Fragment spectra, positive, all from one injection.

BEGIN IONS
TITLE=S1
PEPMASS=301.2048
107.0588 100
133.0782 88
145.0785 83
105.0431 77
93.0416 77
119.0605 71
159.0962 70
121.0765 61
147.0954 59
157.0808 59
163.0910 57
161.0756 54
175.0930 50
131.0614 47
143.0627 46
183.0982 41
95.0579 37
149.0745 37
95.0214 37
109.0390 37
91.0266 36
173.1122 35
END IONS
Unknown. RT = 217 s

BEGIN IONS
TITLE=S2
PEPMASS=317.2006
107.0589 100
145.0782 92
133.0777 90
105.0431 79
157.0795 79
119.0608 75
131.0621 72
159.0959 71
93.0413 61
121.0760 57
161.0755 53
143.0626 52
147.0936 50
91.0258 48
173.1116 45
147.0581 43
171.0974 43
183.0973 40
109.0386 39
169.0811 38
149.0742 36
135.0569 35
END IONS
By mass alone: 119.0608 C7H7N2+. RT = 218 s

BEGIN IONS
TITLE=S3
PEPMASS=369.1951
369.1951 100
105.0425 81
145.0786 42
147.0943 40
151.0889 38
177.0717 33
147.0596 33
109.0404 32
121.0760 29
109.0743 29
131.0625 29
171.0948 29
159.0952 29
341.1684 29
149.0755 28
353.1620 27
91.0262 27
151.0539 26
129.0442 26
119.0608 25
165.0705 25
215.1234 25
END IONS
By mass alone: 129.0442 C8H5N2+, 119.0608 C7H7N2+. RT = 221 s

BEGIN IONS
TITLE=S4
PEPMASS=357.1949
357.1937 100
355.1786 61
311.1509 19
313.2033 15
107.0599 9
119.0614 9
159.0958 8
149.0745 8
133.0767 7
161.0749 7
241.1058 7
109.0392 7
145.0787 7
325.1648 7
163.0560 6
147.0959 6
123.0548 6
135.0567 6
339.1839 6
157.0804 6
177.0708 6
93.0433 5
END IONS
Precursor loses CO2 to 313.2033. By mass alone: 109.0392 C5H5N2O+, 107.0599 C6H7N2+. Formula candidates: C17H30N2O4P+ (score 0.39, explains 52%). RT = 225 s

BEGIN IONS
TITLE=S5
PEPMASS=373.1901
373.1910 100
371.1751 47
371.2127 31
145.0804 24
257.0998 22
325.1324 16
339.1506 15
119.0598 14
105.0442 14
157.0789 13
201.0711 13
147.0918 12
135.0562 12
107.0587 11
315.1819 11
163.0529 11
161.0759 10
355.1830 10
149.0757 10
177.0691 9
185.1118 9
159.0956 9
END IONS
By mass alone: 147.0918 C9H11N2+, 119.0598 C7H7N2+, 105.0442 C6H5N2+. RT = 226 s

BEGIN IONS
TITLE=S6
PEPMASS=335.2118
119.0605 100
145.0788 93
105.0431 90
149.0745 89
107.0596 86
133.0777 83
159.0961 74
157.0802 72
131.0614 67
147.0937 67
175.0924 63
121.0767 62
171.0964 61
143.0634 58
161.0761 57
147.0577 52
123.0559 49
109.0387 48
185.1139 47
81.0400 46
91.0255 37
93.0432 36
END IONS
By mass alone: 119.0605 C7H7N2+. RT = 226 s

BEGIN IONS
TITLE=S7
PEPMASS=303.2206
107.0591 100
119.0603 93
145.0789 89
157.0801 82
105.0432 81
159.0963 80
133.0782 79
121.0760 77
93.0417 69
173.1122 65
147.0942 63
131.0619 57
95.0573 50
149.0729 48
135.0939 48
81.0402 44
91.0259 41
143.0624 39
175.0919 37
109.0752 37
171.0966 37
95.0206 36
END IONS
No confident match or formula. RT = 227 s

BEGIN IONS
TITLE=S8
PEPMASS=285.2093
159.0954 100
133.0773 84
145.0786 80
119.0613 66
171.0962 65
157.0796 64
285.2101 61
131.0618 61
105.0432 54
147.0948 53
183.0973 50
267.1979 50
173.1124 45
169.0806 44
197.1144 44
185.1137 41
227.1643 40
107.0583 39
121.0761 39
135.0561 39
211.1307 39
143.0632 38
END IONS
Precursor loses H2O to 267.1979. RT = 230 s

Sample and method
Organism: Sarcophyton glaucum
MS platform: maXis
Setting: Turtle Cove
Material: soft coral crude extract
Extract: dichloromethane-methanol (1:1)
Method: C18 reverse phase, ESI positive, maXis
Latitude and longitude as deposited: 7.08 N, 134.26 E
Strain: S. glaucum clade D
Study: Sarcophyton coral samples from Palau
Tags: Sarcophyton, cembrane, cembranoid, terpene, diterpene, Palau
